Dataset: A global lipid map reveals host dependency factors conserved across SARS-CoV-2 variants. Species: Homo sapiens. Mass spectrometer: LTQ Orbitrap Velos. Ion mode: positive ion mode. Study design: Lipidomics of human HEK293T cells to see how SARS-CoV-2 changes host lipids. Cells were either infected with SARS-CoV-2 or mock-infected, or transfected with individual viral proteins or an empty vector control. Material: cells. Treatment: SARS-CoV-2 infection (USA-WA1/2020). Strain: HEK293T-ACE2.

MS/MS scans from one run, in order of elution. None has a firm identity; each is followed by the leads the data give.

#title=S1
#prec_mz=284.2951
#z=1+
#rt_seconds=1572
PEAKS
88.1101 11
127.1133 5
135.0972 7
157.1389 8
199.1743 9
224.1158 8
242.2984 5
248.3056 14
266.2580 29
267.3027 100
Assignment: Best ion formula, uncertain: C18H38NO+. Some main peaks are unassigned, so the spectrum may be mixed.

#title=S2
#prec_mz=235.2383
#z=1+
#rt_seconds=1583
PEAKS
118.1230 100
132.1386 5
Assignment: Best ion formula, uncertain: C12H31N2O2+. Confidence 0.86.

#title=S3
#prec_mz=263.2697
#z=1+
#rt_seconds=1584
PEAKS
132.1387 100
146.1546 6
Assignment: Best ion formula, uncertain: C14H35N2O2+. Confidence 0.84.

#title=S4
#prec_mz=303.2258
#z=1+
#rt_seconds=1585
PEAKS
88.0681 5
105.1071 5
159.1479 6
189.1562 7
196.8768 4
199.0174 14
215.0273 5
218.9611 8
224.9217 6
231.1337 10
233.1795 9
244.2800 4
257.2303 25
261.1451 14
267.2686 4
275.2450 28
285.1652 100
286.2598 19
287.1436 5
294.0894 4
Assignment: Best ion formula, uncertain: C13H32N2NaO4+. Another ion of the same compound would help confirm this. Some main peaks are unassigned, so the spectrum may be mixed.

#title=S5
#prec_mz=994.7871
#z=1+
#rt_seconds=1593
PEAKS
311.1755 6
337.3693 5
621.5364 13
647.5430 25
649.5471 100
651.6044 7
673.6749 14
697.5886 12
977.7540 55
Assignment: Best ion formula, uncertain: C65H104NO6+. Class: Glycerolipids. Confidence 0.76.

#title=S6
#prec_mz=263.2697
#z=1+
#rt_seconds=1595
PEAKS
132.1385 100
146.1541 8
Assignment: Best ion formula, uncertain: C14H35N2O2+. Confidence 0.76.

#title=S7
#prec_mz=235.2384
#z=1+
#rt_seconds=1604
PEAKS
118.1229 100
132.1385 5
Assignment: Best ion formula, uncertain: C12H31N2O2+. Confidence 0.81.

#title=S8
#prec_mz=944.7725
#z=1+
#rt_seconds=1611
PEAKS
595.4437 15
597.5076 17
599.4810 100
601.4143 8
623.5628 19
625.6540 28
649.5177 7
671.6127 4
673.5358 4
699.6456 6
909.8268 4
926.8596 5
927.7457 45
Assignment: Neutral losses: NH3 to 927.7457. Composition C61H102NO6+; not identified further.
